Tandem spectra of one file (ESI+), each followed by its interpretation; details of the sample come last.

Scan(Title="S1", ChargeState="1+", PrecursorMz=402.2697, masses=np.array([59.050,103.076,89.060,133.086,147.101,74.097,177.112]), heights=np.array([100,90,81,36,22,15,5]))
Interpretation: [M+NH4]+ of C17H36O9; best candidate, uncertain: COCCOCCOCCOCCOCCOCCOCCOCCO. (p = 0.69). Elutes at 3.5 min.
Candidates for C17H36O9 [M+NH4]+, with the chance of each: COCCOCCOCCOCCOCCOCCOCCOCCO, p=69% | none of these, p=31%
Peaks: 59.050 C3H7O+ | 89.060 C4H9O2+ | 103.076 C5H11O2+ | 133.086 C6H13O3+ | 147.101 C7H15O3+ | 177.112 C8H17O4+

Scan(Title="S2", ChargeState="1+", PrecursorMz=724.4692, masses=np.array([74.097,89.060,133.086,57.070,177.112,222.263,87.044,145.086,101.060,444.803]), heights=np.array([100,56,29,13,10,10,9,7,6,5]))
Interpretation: Ion formula probably C32H70NO16+. The call may need more than this one scan. (p = 0.61). Elutes at 3.6 min.
Peaks: 57.070 C4H9+ | 87.044 C4H7O2+ | 89.060 C4H9O2+ | 101.060 C5H9O2+ | 133.086 C6H13O3+ | 145.086 C7H13O3+ | 177.112 C8H17O4+

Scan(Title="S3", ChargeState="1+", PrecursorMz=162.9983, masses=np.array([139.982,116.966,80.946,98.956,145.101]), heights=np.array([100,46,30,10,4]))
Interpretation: Reads as inorganic or metal-containing ion. (p = 0.80). Elutes at 4.2 min.

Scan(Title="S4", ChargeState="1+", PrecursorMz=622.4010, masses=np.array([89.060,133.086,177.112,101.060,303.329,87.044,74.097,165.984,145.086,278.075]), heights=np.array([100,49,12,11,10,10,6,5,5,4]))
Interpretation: Ion C27H60NO14+, likely [M+NH4]+ of C27H56O14; structure open. Likely class: Organooxygen compounds. (p = 0.84). Elutes at 3.6 min.
Candidates for C27H56O14 [M+NH4]+, with the chance of each: COCCOCCOCCOCCOCCOCCOCCOCCOCCOCCOCCOCCOCCO, p=24% | OCCOCCOCCOCCOCCOCCOCCCOCCOCCOCCOCCOCCOCCO (in silico), p=4% | CC(COCCOCCOCCOCCOCCOCCO)OCCOCCOCCOCCOCCOCCO (in silico), p=3% | CC(O)COCCOCCOCCOCCOCCOCCOCCOCCOCCOCCOCCOCCO (in silico), p=3% | none of these, p=66%
Peaks: 87.044 C4H7O2+ | 89.060 C4H9O2+ | 101.060 C5H9O2+ | 133.086 C6H13O3+ | 145.086 C7H13O3+ | 177.112 C8H17O4+

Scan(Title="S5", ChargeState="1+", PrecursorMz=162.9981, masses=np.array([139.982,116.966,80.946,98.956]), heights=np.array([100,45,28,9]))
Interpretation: Reads as inorganic or metal-containing ion. (p = 0.80). Elutes at 3.6 min.

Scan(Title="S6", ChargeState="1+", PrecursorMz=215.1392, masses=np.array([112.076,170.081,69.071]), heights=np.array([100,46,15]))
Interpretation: Ion C10H19N2O3+, likely [M+H]+ of C10H18N2O3; structure open. (p = 0.80). Elutes at 4.0 min.
Peaks: 69.071 C5H9+ loss of C5H10N2O3 | 112.076 C6H10NO+ loss of C4H9NO2 | 170.081 C8H12NO3+ loss of C2H7N

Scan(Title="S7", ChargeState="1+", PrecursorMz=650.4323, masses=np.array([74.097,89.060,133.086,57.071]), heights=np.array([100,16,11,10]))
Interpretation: Ion formula probably C29H64NO14+. (p = 0.61). Elutes at 3.6 min.
Peaks: 57.071 C4H9+ | 89.060 C4H9O2+ | 133.086 C6H13O3+

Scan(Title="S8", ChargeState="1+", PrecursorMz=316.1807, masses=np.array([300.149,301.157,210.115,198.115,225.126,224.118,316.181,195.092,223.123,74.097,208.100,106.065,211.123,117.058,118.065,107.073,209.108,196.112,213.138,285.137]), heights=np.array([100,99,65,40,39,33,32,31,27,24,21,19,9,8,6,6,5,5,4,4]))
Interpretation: Ion formula probably C21H22N3+. (p = 0.77). Elutes at 3.7 min.
Candidates for C21H21N3 [M+H]+, with the chance of each: CC1=CC(=C(c2ccc(N)cc2)c2ccc(N)c(C)c2)C=CC1=N, p=27% | CN=C1C=CC(=C(c2ccc(N)cc2)c2ccc(NC)cc2)C=C1, p=4% | none of these, p=69%
Peaks: 74.097 C4H12N+ | 106.065 C7H8N+ | 118.065 C8H8N+ loss of C13H14N2 | 195.092 C13H11N2+ loss of C8H11N | 196.112 C14H14N+ loss of C7H8N2 | 198.115 C13H14N2+• | 208.100 C14H12N2+• | 209.108 C14H13N2+ loss of C7H9N | 210.115 C14H14N2+• | 211.123 C14H15N2+ loss of C7H7N | 213.138 C14H17N2+ loss of C7H5N | 223.123 C15H15N2+ loss of C6H7N | 224.118 C14H14N3+ loss of C7H8 | 225.126 C14H15N3+• | 300.149 C20H18N3+ loss of CH4 | 301.157 C20H19N3+• | 316.181 C21H22N3+ precursor

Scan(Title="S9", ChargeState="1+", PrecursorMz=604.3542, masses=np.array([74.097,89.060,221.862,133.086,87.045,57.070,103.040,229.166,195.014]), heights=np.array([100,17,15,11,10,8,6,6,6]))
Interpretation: Ion formula probably C26H54NO14+. This ion alone may not settle the call. (p = 0.57). Elutes at 3.8 min.
Peaks: 57.070 C4H9+ | 87.045 C4H7O2+ | 89.060 C4H9O2+ | 103.040 C4H7O3+ | 133.086 C6H13O3+ | 195.014 C5H7O8+

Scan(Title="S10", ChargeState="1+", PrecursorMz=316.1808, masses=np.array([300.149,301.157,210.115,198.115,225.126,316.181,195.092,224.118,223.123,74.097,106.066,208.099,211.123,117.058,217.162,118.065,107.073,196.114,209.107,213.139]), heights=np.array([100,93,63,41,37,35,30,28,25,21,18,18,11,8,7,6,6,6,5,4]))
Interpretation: Ion formula probably C21H22N3+. (p = 0.77). Elutes at 3.6 min.
Candidates for C21H21N3 [M+H]+, with the chance of each: CC1=CC(=C(c2ccc(N)cc2)c2ccc(N)c(C)c2)C=CC1=N, p=27% | CN=C1C=CC(=C(c2ccc(N)cc2)c2ccc(NC)cc2)C=C1, p=4% | none of these, p=69%
Peaks: 74.097 C4H12N+ | 106.066 C7H8N+ | 118.065 C8H8N+ loss of C13H14N2 | 195.092 C13H11N2+ loss of C8H11N | 196.114 C14H14N+ loss of C7H8N2 | 198.115 C13H14N2+• | 208.099 C14H12N2+• | 210.115 C14H14N2+• | 211.123 C14H15N2+ loss of C7H7N | 213.139 C14H17N2+ loss of C7H5N | 223.123 C15H15N2+ loss of C6H7N | 224.118 C14H14N3+ loss of C7H8 | 225.126 C14H15N3+• | 300.149 C20H18N3+ loss of CH4 | 316.181 C21H22N3+ precursor

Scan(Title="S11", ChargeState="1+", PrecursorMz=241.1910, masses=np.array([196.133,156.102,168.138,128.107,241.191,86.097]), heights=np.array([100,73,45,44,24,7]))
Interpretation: Ion C13H25N2O2+, likely [M+H]+ of C13H24N2O2; structure open. (p = 0.79). Elutes at 4.4 min.
Peaks: 86.097 C5H12N+ loss of C8H13NO2 | 128.107 C7H14NO+ loss of C6H11NO | 156.102 C8H14NO2+ loss of C5H11N | 168.138 C10H18NO+ loss of C3H7NO | 196.133 C11H18NO2+ loss of C2H7N | 241.191 C13H25N2O2+ precursor

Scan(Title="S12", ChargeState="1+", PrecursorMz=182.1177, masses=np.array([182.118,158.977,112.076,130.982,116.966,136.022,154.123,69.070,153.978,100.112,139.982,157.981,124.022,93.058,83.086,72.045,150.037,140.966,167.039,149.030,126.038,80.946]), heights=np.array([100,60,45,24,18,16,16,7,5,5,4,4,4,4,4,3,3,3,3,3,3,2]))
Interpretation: Ion C10H16NO2+, likely [M+H]+ of C10H15NO2; structure open. Elutes at 3.8 min.

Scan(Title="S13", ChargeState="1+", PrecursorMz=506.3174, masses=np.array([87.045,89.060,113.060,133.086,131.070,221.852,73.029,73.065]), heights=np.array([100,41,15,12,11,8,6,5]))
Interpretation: Ion formula probably C21H48NO12+. Likely class: Organooxygen compounds. (p = 0.69). Elutes at 3.5 min.
Candidates for C21H44O12 [M+NH4]+, with the chance of each: OCCOCCOCC(COCCOCCO)(COCCOCCO)COCCOCCO, p=10% | COC(O)COCCOCCOCCOCCOCCOCCOCCOCCOCCO, p=5% | none of these, p=85%
Peaks: 73.029 C3H5O2+ | 73.065 C4H9O+ | 87.045 C4H7O2+ | 89.060 C4H9O2+ | 113.060 C6H9O2+ | 131.070 C6H11O3+ | 133.086 C6H13O3+

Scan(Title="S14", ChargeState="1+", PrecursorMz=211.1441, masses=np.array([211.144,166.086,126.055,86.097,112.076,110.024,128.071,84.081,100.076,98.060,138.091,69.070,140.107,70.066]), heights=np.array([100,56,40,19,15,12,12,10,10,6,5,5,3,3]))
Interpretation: Ion C11H19N2O2+, likely [M+H]+ of C11H18N2O2; structure open. (p = 0.90). Elutes at 3.6 min.
Peaks: 69.070 C5H9+ loss of C6H10N2O2 | 70.066 C4H8N+ loss of C7H11NO2 | 84.081 C5H10N+ loss of C6H9NO2 | 86.097 C5H12N+ loss of C6H7NO2 | 98.060 C5H8NO+ loss of C6H11NO | 100.076 C5H10NO+ loss of C6H9NO | 110.024 C5H4NO2+ loss of C6H15N | 112.076 C6H10NO+ loss of C5H9NO | 126.055 C6H8NO2+ loss of C5H11N | 128.071 C6H10NO2+ loss of C5H9N | 138.091 C8H12NO+ loss of C3H7NO | 140.107 C8H14NO+ loss of C3H5NO | 166.086 C9H12NO2+ loss of C2H7N | 211.144 C11H19N2O2+ precursor

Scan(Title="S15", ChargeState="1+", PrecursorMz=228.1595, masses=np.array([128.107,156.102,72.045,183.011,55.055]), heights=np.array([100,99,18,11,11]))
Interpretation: Ion C12H22NO3+, likely [M+H]+ of C12H21NO3; structure open. (p = 0.86). Elutes at 4.0 min.
Peaks: 55.055 C4H7+ loss of C8H15NO3 | 72.045 C3H6NO+ loss of C9H16O2 | 128.107 C7H14NO+ loss of C5H8O2 | 156.102 C8H14NO2+ loss of C4H8O

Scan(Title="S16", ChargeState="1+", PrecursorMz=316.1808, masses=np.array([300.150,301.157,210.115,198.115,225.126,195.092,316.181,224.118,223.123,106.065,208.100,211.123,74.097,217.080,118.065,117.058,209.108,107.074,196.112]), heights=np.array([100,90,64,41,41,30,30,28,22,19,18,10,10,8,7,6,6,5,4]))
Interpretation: Ion formula probably C21H22N3+. (p = 0.77). Elutes at 3.5 min.
Candidates for C21H21N3 [M+H]+, with the chance of each: CC1=CC(=C(c2ccc(N)cc2)c2ccc(N)c(C)c2)C=CC1=N, p=27% | CN=C1C=CC(=C(c2ccc(N)cc2)c2ccc(NC)cc2)C=C1, p=4% | none of these, p=69%
Peaks: 74.097 C4H12N+ | 106.065 C7H8N+ | 118.065 C8H8N+ loss of C13H14N2 | 195.092 C13H11N2+ loss of C8H11N | 196.112 C14H14N+ loss of C7H8N2 | 198.115 C13H14N2+• | 208.100 C14H12N2+• | 209.108 C14H13N2+ loss of C7H9N | 210.115 C14H14N2+• | 211.123 C14H15N2+ loss of C7H7N | 223.123 C15H15N2+ loss of C6H7N | 224.118 C14H14N3+ loss of C7H8 | 225.126 C14H15N3+• | 300.150 C20H18N3+ loss of CH4 | 301.157 C20H19N3+• | 316.181 C21H22N3+ precursor

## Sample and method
Instrument: Q Exactive HF
Preparation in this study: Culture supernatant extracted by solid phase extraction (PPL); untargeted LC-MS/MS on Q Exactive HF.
This injection: material: culture supernatant; extract: solid phase extraction (PPL)
Title: Iron Oxidizing Bacteria Exo-Metabolomics
Keywords: Non-targeted Metabolomics, Iron Oxidizing Bacteria, Exo-Metabolome
Repository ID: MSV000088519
